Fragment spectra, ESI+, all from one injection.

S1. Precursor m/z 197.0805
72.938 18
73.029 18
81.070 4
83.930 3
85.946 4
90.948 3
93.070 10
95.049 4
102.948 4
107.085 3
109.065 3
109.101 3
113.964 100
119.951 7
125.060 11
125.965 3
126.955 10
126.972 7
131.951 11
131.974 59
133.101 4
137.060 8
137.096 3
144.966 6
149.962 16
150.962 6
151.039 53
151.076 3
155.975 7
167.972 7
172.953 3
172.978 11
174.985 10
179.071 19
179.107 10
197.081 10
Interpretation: Tentative composition C10H13O4+. Much of the strong signal is not assigned to this ion. It comes off at 8.1 min.

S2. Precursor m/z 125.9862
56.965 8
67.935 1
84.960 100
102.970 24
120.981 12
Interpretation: Probably not a sample metabolite as such: calcium adduct ion, CaC3H4NO2+. (p = 0.65). It comes off at 8.1 min.

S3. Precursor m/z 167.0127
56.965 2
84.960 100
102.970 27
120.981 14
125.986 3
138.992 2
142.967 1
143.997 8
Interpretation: Likely inorganic or metal-containing ion. (p = 0.80). It comes off at 8.1 min.

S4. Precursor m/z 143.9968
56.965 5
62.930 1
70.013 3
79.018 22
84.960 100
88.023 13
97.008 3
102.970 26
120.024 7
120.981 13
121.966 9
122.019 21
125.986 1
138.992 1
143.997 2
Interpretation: Likely inorganic or metal-containing ion. A better scan would help confirm this. (p = 0.78). It comes off at 8.2 min.

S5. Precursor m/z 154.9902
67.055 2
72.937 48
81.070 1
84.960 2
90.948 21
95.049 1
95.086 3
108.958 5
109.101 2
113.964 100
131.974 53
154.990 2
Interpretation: Likely inorganic or metal-containing ion. (p = 0.80). It comes off at 8.2 min.

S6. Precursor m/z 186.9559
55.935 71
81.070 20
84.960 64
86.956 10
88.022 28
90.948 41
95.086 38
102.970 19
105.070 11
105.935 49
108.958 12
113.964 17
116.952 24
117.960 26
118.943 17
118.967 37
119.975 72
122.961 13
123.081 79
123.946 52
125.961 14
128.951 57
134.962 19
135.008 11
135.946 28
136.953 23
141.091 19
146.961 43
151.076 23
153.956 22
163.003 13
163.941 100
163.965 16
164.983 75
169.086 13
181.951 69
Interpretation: Likely inorganic or metal-containing ion. (p = 0.80). It comes off at 8.2 min.

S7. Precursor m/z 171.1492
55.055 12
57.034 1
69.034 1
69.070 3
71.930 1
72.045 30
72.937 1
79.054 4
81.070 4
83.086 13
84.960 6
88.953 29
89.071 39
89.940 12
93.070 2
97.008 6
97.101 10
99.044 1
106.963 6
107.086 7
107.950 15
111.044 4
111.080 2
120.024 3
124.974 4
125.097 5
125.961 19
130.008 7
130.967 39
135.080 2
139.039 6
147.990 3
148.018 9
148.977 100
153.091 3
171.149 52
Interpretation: Tentative composition C9H19N2O+. Much of the strong signal is not assigned to this ion. It comes off at 8.2 min.

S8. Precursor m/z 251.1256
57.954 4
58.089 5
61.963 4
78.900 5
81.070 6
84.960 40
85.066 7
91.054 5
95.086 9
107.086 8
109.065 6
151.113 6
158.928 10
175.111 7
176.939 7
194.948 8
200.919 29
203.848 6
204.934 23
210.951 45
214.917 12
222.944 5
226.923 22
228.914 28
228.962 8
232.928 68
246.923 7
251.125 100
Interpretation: Likely inorganic or metal-containing ion. (p = 0.80). It comes off at 8.2 min.

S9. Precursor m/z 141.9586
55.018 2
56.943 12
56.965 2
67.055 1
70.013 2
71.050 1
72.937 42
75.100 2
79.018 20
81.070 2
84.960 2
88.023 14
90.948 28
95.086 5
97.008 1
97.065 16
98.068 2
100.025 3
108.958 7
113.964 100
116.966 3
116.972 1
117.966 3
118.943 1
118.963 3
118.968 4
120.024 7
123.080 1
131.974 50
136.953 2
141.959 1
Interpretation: Likely inorganic or metal-containing ion. (p = 0.80). It comes off at 8.2 min.

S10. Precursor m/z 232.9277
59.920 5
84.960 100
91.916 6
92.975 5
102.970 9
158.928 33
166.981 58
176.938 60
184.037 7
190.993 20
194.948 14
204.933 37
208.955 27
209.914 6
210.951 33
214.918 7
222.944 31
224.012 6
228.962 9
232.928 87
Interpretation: Likely inorganic or metal-containing ion. (p = 0.80). It comes off at 8.2 min.

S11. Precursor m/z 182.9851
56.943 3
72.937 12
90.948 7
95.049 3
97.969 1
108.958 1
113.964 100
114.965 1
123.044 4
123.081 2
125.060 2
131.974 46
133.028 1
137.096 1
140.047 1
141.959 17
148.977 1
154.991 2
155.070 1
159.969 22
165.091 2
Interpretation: Likely inorganic or metal-containing ion. (p = 0.80). It comes off at 8.2 min.

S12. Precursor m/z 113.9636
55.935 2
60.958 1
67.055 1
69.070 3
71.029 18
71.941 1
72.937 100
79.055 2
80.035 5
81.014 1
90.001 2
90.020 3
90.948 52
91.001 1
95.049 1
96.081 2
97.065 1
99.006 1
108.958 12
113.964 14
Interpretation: Probably not a sample metabolite as such: iron adduct ion, FeC2H4NO+. (p = 0.97). It comes off at 8.2 min.

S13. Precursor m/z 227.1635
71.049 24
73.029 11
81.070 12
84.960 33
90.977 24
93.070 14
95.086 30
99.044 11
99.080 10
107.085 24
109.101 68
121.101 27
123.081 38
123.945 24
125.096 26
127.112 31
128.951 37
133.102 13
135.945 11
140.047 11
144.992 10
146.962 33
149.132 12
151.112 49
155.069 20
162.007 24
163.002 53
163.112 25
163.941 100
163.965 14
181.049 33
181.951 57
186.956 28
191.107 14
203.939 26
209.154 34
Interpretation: Tentative composition C13H23O3+. It comes off at 8.2 min.

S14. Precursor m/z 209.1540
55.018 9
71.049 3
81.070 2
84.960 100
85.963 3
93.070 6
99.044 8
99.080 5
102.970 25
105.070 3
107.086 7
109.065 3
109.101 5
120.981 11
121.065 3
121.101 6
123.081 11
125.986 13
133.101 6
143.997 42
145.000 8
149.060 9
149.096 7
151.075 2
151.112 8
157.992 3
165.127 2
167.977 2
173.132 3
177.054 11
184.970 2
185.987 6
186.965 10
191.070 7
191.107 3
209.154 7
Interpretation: The ion is C13H21O2+. A better scan would help confirm this. Much of the strong signal is not assigned to this ion. It comes off at 8.2 min.

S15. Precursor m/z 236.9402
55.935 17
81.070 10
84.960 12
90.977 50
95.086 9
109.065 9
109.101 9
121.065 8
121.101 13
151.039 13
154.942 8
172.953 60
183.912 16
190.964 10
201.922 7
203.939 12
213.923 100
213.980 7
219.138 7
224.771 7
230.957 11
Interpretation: Likely inorganic or metal-containing ion. (p = 0.80). It comes off at 8.3 min.

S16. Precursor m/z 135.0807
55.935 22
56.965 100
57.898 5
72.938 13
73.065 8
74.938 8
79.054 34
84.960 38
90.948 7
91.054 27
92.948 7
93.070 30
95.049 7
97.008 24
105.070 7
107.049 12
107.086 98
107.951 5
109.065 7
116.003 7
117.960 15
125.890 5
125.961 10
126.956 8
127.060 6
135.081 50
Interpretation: The ion is C9H11O+. It comes off at 8.3 min.

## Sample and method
Sample origin: Homo sapiens
MS platform: Q Exactive
Sample metadata: extract: ethanol-water (9:1); method: C18 positive ESI, Q Exactive; material: anal region; clinical group: healthy
Study: Amerindians UrbanizationGradient
Tags: feces, urine, skin, urban
Accession: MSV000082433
